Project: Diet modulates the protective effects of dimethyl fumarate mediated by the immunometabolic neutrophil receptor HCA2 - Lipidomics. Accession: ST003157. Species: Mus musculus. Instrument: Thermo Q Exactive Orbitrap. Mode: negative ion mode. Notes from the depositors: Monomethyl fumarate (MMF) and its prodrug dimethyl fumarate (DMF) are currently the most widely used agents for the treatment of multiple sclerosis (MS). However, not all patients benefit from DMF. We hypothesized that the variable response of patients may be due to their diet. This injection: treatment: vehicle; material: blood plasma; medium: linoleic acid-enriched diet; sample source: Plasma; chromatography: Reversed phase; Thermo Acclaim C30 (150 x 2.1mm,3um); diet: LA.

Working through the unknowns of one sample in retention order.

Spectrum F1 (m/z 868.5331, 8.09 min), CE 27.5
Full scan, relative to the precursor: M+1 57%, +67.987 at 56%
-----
112.987: 1000 C4HO4-
91.973: 472
87.009: 146 C3H3O3-
367.416: 145
76.111: 136
104.076: 133
144.989: 125
98.074: 108
-----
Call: A weak lead: PS 38:5, C44H76NO10P, [M+CH3COO]-. Another ion of the same compound would help confirm this. Confidence 0.54.

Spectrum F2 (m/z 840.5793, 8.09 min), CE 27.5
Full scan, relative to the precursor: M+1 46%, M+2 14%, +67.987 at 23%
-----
279.233: 1000 C18H31O2-
91.974: 215
303.233: 185 C20H31O2-
329.248: 100 C22H33O2-
451.016: 63
444.777: 60
266.786: 60
216.258: 58
-----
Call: Best ion formula, uncertain: C46H83NO10P-. This scan alone may not settle the call. Confidence 0.73.

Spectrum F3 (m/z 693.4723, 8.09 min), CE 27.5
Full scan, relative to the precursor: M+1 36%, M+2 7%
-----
227.203: 1000 C14H27O2-
91.973: 489
255.233: 336 C16H31O2-
304.893: 139
-----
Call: Best ion formula, uncertain: C36H70O10P-.

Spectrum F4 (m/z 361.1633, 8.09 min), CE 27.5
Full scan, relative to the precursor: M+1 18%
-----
236.106: 1000
221.155: 603 C14H21O2-
293.177: 324
220.147: 112
91.973: 102
71.014: 81 C3H3O2-
134.075: 71
75.943: 65
61.988: 61
-----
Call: Best ion formula, uncertain: C18H26NaO6-. Another ion of the same compound would help confirm this. Confidence 0.69.

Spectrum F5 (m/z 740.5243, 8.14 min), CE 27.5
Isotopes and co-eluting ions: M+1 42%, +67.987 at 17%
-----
277.218: 1000 C18H29O2-
279.233: 774 C18H31O2-
305.248: 683 C20H33O2-
91.975: 416
255.234: 377 C16H31O2-
253.218: 230 C16H29O2-
227.203: 167 C14H27O2-
740.527: 123 C41H75NO8P- precursor
606.926: 108
130.979: 86
51.928: 77
63.074: 72
-----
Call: Ion C41H75NO8P-, likely [M-H]- of C41H76NO8P; structure open. Likely class: Glycerophospholipids. Confidence 0.97.
Chance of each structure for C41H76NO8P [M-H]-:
  CCC=CCC=CCC=CCCCCCCCC(=O)OCC(COP(=O)(O)OCCN(C)C)OC(=O)CCCCCCCCCCCCCCC, p=0.13
  CCC=CCC=CCC=CCCCCCCCC(=O)OC(COC(=O)CCCCCCCCCCCCCCC)COP(=O)(O)OCCN(C)C, p=0.06
  none of these, p=0.81

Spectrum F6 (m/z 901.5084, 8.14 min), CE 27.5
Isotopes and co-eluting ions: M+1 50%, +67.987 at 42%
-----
833.519: 1000
241.013: 491 C6H10O8P-
303.234: 434 C20H31O2-
279.233: 389 C18H31O2-
255.234: 311 C16H31O2-
305.249: 303 C20H33O2-
391.226: 200
304.236: 187
553.280: 163 C25H46O11P-
329.249: 143 C22H33O2-
306.254: 136
152.997: 128 C3H6O5P-
330.252: 123
91.972: 110
328.236: 103
327.234: 97
91.978: 89
168.045: 87
283.243: 85 C21H31-
78.959: 84 O3P-
285.257: 67 C21H33-
284.245: 59
374.726: 56
286.261: 55
342.177: 54
85.875: 52
223.000: 47 C6H8O7P-
-----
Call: A weak lead: PI 36:5, C45H77O13P, [M+HCOO]-. Confidence 0.58.

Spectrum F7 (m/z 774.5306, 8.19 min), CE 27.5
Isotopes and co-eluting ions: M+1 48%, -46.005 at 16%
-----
279.233: 1000 C18H31O2-
255.234: 377 C16H31O2-
89.025: 312 C3H5O3-
227.203: 259 C14H27O2-
91.973: 191
251.203: 155 C16H27O2-
91.979: 144
281.249: 120 C18H33O2-
341.922: 105
203.820: 93
460.878: 90
176.185: 87
78.959: 84 O3P-
119.075: 82
58.003: 70
-----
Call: Best ion formula, uncertain: C41H77NO10P-. This scan alone may not settle the call. Confidence 0.70.

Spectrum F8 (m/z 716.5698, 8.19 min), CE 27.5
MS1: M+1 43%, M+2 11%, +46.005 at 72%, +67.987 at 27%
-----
89.025: 1000 C3H5O3-
59.014: 882 C2H3O2-
101.026: 738 C4H5O3-
119.036: 590 C4H7O4-
71.014: 561 C3H3O2-
310.276: 430 C19H36NO2-
113.026: 386 C5H5O3-
554.515: 281 C34H68NO4-
91.978: 176
255.233: 173 C16H31O2-
298.276: 150 C18H36NO2-
281.249: 107 C18H33O2-
91.972: 95
270.074: 76
138.898: 59
-----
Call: Likely the lipid HexCer 34:0;O3 (C40H79NO9, [M-H]-). Confidence 0.82.

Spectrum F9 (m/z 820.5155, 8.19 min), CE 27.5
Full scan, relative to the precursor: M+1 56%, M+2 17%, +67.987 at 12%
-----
255.234: 1000 C16H31O2-
327.233: 714
283.243: 339 C21H31-
281.249: 141 C18H33O2-
91.978: 119
91.972: 101
510.285: 98
229.198: 82 C17H25-
224.067: 59
157.073: 59
198.019: 58
252.037: 55
104.054: 48
70.047: 44
59.014: 40 C2H3O2-
-----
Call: Ion C45H75NO10P-, likely [M-H]- of C45H76NO10P; structure open. Likely class: Glycerophospholipids. Confidence 0.75.

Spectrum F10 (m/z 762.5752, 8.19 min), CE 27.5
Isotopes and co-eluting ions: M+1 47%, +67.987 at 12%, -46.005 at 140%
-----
303.232: 1000 C20H31O2-
89.025: 928 C3H5O3-
91.976: 854
279.234: 645 C18H31O2-
101.025: 627 C4H5O3-
59.014: 586 C2H3O2-
253.218: 544 C16H29O2-
119.036: 482 C4H7O4-
310.277: 412 C19H36NO2-
113.026: 406 C5H5O3-
267.233: 401 C17H31O2-
255.233: 311 C16H31O2-
554.517: 257 C34H68NO4-
71.014: 249 C3H3O2-
179.057: 217 C6H11O6-
584.064: 190
631.185: 189
177.831: 188
227.783: 181
169.199: 161
61.013: 142
-----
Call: Best ion formula, uncertain: C41H80NO11-. Confidence 0.69.

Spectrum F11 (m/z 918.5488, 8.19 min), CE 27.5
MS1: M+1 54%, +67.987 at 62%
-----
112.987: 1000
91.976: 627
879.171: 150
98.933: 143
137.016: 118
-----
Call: Best ion formula, uncertain: C48H82NNaO12P-. Another ion of the same compound would help confirm this. Confidence 0.79.

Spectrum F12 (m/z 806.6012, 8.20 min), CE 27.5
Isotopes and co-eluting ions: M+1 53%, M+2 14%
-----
89.025: 1000 C3H5O3-
91.978: 389
761.759: 172
335.251: 148
61.994: 134
208.760: 119
-----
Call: A weak lead: HexCer 36:0;O4, C42H83NO10, [M+HCOO]-. Confidence 0.57.

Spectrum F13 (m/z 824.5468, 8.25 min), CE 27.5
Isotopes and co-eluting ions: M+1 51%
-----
301.216: 1000 C20H29O2-
91.977: 859
303.232: 753 C20H31O2-
255.234: 663 C16H31O2-
253.218: 385 C16H29O2-
329.250: 272 C22H33O2-
672.670: 257
745.782: 247
539.678: 218
168.963: 203
375.894: 202
277.001: 193
-----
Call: Likely the lipid PC 36:5 (C44H78NO8P, [M+HCOO]-). Confidence 0.88.

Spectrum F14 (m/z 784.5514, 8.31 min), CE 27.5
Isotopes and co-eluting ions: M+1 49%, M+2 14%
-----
303.233: 1000 C20H31O2-
438.301: 154 C21H45NO6P-
91.978: 99
724.533: 96 C41H75NO7P- (C2H4O2 lost)
119.022: 50
475.685: 48
384.337: 47
180.847: 45
-----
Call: A weak lead: PC O-34:4, C42H78NO7P, [M+HCOO]-. Confidence 0.62.

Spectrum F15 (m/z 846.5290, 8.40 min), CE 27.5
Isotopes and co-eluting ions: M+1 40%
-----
281.248: 1000 C18H33O2-
91.978: 496
327.234: 402
283.243: 370 C21H31-
297.245: 244 C18H33O3-
843.144: 207
243.271: 167 C16H35O-
231.989: 150
-----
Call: Likely the lipid PC 38:8 (C46H76NO8P, [M+HCOO]-). Confidence 0.77.

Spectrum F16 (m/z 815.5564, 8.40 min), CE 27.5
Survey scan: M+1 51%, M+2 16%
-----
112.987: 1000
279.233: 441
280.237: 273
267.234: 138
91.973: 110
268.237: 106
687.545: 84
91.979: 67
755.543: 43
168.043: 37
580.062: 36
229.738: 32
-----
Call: Best ion formula, uncertain: C44H81NO10P-.

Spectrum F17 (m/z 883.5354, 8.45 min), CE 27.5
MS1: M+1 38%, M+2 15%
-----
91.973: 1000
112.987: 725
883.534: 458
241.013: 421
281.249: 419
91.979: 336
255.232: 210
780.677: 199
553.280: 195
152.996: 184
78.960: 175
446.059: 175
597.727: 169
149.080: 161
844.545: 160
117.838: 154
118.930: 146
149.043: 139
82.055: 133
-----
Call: Best ion formula, uncertain: C47H80O13P-.

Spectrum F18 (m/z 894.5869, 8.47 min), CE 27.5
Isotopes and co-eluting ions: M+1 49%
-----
89.025: 1000 C3H5O3-
91.977: 119
327.233: 100
255.234: 78 C16H31O2-
112.987: 56 C4HO4-
283.244: 53 C21H31-
518.203: 42
466.805: 35
313.725: 34
465.710: 33
162.869: 33
-----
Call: Best ion formula, uncertain: C49H85NO11P-. Another ion of the same compound would help confirm this. Confidence 0.81.

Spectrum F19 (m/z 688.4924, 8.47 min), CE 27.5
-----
168.044: 1000 C4H11NO4P-
78.959: 401 O3P-
169.048: 113
-----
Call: Best ion formula, uncertain: C37H71NO8P-. Likely class: Glycerophospholipids. Confidence 0.79. The spectrum may be mixed.
